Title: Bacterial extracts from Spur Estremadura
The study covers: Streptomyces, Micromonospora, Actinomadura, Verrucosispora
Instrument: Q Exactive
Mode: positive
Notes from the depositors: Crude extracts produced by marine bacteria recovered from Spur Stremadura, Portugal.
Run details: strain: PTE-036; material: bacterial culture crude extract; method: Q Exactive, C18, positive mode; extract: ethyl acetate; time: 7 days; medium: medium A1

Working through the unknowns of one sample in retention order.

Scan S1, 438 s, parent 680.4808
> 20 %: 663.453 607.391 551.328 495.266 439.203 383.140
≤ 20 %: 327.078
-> [M+NH4]+ of C42H63O4P, probably Tris(2,4-di-tert-butylphenyl)phosphate, CC(C)(C)c1ccc(OP(=O)(Oc2ccc(C(C)(C)C)cc2C(C)(C)C)Oc2ccc(C(C)(C)C)cc2C(C)(C)C)c(C(C)(C)C)c1. Class: Organic phosphoric acids and derivatives. Estimated probability 0.76.
Possible structures for C42H63O4P [M+NH4]+ (probability): Tris(2,4-di-tert-butylphenyl)phosphate, CC(C)(C)c1ccc(OP(=O)(Oc2ccc(C(C)(C)C)cc2C(C)(C)C)Oc2ccc(C(C)(C)C)cc2C(C)(C)C)c(C(C)(C)C)c1 (76%) | something else (24%)
Assigned peaks: 327.078 C18H16O4P+ | 383.140 C22H24O4P+ | 439.203 C26H32O4P+ | 495.266 C30H40O4P+ | 551.328 C34H48O4P+ | 607.391 C38H56O4P+ (C4H11N lost) | 663.453 C42H64O4P+ (NH3 lost)

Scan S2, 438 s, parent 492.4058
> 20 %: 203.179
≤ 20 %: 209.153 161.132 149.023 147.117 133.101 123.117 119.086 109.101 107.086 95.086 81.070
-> Tentative composition C30H54NO4+. Estimated probability 0.66.
Assigned peaks: 81.070 C6H9+ | 95.086 C7H11+ | 107.086 C8H11+ | 109.101 C8H13+ | 123.117 C9H15+ | 133.101 C10H13+ | 147.117 C11H15+ | 149.023 C8H5O3+ | 161.132 C12H17+ | 203.179 C15H23+

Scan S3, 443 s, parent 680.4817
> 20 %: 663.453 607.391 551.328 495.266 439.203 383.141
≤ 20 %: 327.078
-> [M+NH4]+ of C42H63O4P, probably Tris(2,4-di-tert-butylphenyl)phosphate, CC(C)(C)c1ccc(OP(=O)(Oc2ccc(C(C)(C)C)cc2C(C)(C)C)Oc2ccc(C(C)(C)C)cc2C(C)(C)C)c(C(C)(C)C)c1. Class: Organic phosphoric acids and derivatives. Estimated probability 0.75.
Possible structures for C42H63O4P [M+NH4]+ (probability): Tris(2,4-di-tert-butylphenyl)phosphate, CC(C)(C)c1ccc(OP(=O)(Oc2ccc(C(C)(C)C)cc2C(C)(C)C)Oc2ccc(C(C)(C)C)cc2C(C)(C)C)c(C(C)(C)C)c1 (75%) | something else (25%)
Assigned peaks: 327.078 C18H16O4P+ | 383.141 C22H24O4P+ | 439.203 C26H32O4P+ | 495.266 C30H40O4P+ | 551.328 C34H48O4P+ | 607.391 C38H56O4P+ (C4H11N lost) | 663.453 C42H64O4P+ (NH3 lost)

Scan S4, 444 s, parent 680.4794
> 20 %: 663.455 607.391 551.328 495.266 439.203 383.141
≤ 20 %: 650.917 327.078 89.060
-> [M+NH4]+ of C42H63O4P, probably Tris(2,4-di-tert-butylphenyl)phosphate, CC(C)(C)c1ccc(OP(=O)(Oc2ccc(C(C)(C)C)cc2C(C)(C)C)Oc2ccc(C(C)(C)C)cc2C(C)(C)C)c(C(C)(C)C)c1. Class: Organic phosphoric acids and derivatives. Estimated probability 0.75.
Possible structures for C42H63O4P [M+NH4]+ (probability): Tris(2,4-di-tert-butylphenyl)phosphate, CC(C)(C)c1ccc(OP(=O)(Oc2ccc(C(C)(C)C)cc2C(C)(C)C)Oc2ccc(C(C)(C)C)cc2C(C)(C)C)c(C(C)(C)C)c1 (75%) | something else (25%)
Assigned peaks: 327.078 C18H16O4P+ | 383.141 C22H24O4P+ | 439.203 C26H32O4P+ | 495.266 C30H40O4P+ | 551.328 C34H48O4P+ | 607.391 C38H56O4P+ (C4H11N lost) | 663.455 C42H64O4P+ (NH3 lost)

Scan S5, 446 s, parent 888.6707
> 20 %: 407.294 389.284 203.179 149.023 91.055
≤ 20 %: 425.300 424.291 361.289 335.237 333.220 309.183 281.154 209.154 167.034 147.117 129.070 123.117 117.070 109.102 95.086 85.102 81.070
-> Small ions: 147.117 C11H15+, 129.070 C10H9+, 123.117 C9H15+, 117.070 C9H9+, 109.102 C8H13+, 95.086 C7H11+, 91.055 C7H7+, 81.070 C6H9+. Possible markers: 91.055 (benzyl or tropylium).

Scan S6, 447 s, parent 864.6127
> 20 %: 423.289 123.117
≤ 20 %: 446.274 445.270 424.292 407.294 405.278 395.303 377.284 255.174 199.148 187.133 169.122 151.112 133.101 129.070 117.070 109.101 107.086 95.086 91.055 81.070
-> Small ions: 169.122 C10H17O2+, 151.112 C10H15O+, 133.101 C10H13+, 123.117 C9H15+, 117.070 C9H9+, 109.101 C8H13+, 91.055 C7H7+, 81.070 C6H9+.

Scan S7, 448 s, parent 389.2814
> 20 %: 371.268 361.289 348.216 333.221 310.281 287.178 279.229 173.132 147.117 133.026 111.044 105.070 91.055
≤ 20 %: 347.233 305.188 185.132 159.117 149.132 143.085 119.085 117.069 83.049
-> Small ions: 159.117 C12H15+, 149.132 C11H17+, 147.117 C11H15+, 119.085 C9H11+, 117.069 C9H9+, 111.044 C6H7O2+, 105.070 C8H9+, 91.055 C7H7+, 83.049 C5H7O+. Possible markers: 91.055 (benzyl or tropylium).

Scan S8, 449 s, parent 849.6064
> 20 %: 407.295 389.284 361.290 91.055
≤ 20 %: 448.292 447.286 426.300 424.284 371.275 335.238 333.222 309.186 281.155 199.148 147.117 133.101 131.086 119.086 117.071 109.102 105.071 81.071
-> Small ions: 147.117 C11H15+, 133.101 C10H13+, 131.086 C10H11+, 119.086 C9H11+, 91.055 C7H7+. Possible markers: 91.055 (benzyl or tropylium).

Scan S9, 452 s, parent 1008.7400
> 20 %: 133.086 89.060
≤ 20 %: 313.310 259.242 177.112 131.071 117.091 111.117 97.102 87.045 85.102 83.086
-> Tentatively CCCCCCCCCCCCCCCCOCCOCCOCCOCCOCCOCCOCCOCCOCCOCCOCCOCCOCCOCCOCCOCCOCCO or a related isomer (C50H102O18, [M+NH4]+). Estimated probability 0.56.
Possible structures for C50H102O18 [M+NH4]+ (probability): CCCCCCCCCCCCCCCCOCCOCCOCCOCCOCCOCCOCCOCCOCCOCCOCCOCCOCCOCCOCCOCCOCCO (56%) | something else (44%)
Assigned peaks: 83.086 C6H11+ | 85.102 C6H13+ | 87.045 C4H7O2+ | 89.060 C4H9O2+ | 97.102 C7H13+ | 117.091 C6H13O2+ | 131.071 C6H11O3+ | 133.086 C6H13O3+ | 177.112 C8H17O4+ | 259.242 C19H31+ | 313.310 C20H41O2+

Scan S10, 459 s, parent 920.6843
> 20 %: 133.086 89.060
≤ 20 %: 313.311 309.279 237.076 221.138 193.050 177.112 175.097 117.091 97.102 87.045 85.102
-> Tentatively CCCCCCCCCCCCCCCCOCCOCCOCCOCCOCCOCCOCCOCCOCCOCCOCCOCCOCCOCCOCCO or a related isomer (C46H94O16, [M+NH4]+). Class: Organooxygen compounds. Estimated probability 0.51.
Possible structures for C46H94O16 [M+NH4]+ (probability): CCCCCCCCCCCCCCCCOCCOCCOCCOCCOCCOCCOCCOCCOCCOCCOCCOCCOCCOCCOCCO (37%) | something else (63%)
Assigned peaks: 85.102 C6H13+ | 87.045 C4H7O2+ | 89.060 C4H9O2+ | 97.102 C7H13+ | 117.091 C6H13O2+ | 133.086 C6H13O3+ | 177.112 C8H17O4+ | 237.076 C12H13O5+ | 309.279 C20H37O2+

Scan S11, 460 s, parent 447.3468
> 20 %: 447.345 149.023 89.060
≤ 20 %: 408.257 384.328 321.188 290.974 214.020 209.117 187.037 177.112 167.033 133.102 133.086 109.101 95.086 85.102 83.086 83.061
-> Tentative composition C28H47O4+. Estimated probability 0.65.
Assigned peaks: 83.086 C6H11+ | 85.102 C6H13+ | 95.086 C7H11+ | 109.101 C8H13+ | 133.102 C10H13+ | 149.023 C8H5O3+ | 167.033 C8H7O4+ | 209.117 C12H17O3+ | 447.345 C28H47O4+ precursor

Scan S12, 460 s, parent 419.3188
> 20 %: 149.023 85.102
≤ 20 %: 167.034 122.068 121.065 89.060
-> Formula candidates: C23H47O4S+ (score 0.54, explains 83%). If right, neutral C23H46O4S, [M+H]+. If C23H47O4S+: assigned ions: 121.065 C8H9O+, 85.102 C6H13+.

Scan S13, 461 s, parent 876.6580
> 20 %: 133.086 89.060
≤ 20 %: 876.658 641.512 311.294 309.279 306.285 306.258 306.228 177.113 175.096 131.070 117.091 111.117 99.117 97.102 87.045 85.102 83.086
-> Tentatively CCCCCCCCCCCCCCCCOCCOCCOCCOCCOCCOCCOCCOCCOCCOCCOCCOCCOCCOCCO or a related isomer (C44H90O15, [M+NH4]+). Class: Organooxygen compounds. Estimated probability 0.52.
Possible structures for C44H90O15 [M+NH4]+ (probability): CCCCCCCCCCCCCCCCOCCOCCOCCOCCOCCOCCOCCOCCOCCOCCOCCOCCOCCOCCO (43%) | something else (57%)
Assigned peaks: 83.086 C6H11+ | 85.102 C6H13+ | 87.045 C4H7O2+ | 89.060 C4H9O2+ | 97.102 C7H13+ | 111.117 C8H15+ | 117.091 C6H13O2+ | 131.070 C6H11O3+ | 133.086 C6H13O3+ | 175.096 C8H15O4+ | 177.113 C8H17O4+ | 309.279 C20H37O2+ | 876.658 C44H94NO15+ precursor

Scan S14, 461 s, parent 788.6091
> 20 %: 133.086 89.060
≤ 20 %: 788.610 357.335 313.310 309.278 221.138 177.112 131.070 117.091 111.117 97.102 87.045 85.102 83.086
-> Tentatively CCCCCCCCCCCCCCCCOCCOCCOCCOCCOCCOCCOCCOCCOCCOCCOCCOCCO or a related isomer (C40H82O13, [M+NH4]+). Class: Organooxygen compounds. Estimated probability 0.52.
Possible structures for C40H82O13 [M+NH4]+ (probability): CCCCCCCCCCCCCCCCOCCOCCOCCOCCOCCOCCOCCOCCOCCOCCOCCOCCO (38%) | CCCCCCCCC(CCCCCC)COCCOCCOCCOCCOCCOCCOCCOCCOCCOCCOCCOCCO (5%) | CCCCCCCCCCCCC(CC)COCCOCCOCCOCCOCCOCCOCCOCCOCCOCCOCCOCCO (4%) | something else (53%)
Assigned peaks: 83.086 C6H11+ | 85.102 C6H13+ | 87.045 C4H7O2+ | 89.060 C4H9O2+ | 97.102 C7H13+ | 111.117 C8H15+ | 117.091 C6H13O2+ | 131.070 C6H11O3+ | 133.086 C6H13O3+ | 177.112 C8H17O4+ | 221.138 C10H21O5+ | 309.278 C20H37O2+ | 788.610 C40H86NO13+ precursor

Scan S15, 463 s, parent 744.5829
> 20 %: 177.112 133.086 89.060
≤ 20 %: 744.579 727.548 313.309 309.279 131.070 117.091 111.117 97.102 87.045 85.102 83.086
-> Tentatively CCCCCCCCCCCCCCCCOCCOCCOCCOCCOCCOCCOCCOCCOCCOCCOCCO or a related isomer (C38H78O12, [M+NH4]+). Class: Organooxygen compounds. Estimated probability 0.63.
Possible structures for C38H78O12 [M+NH4]+ (probability): CCCCCCCCCCCCCCCCOCCOCCOCCOCCOCCOCCOCCOCCOCCOCCOCCO (63%) | something else (37%)
Assigned peaks: 85.102 C6H13+ | 87.045 C4H7O2+ | 89.060 C4H9O2+ | 97.102 C7H13+ | 117.091 C6H13O2+ | 131.070 C6H11O3+ | 133.086 C6H13O3+ | 177.112 C8H17O4+ | 309.279 C20H37O2+ | 313.309 C20H41O2+ | 744.579 C38H82NO12+ precursor
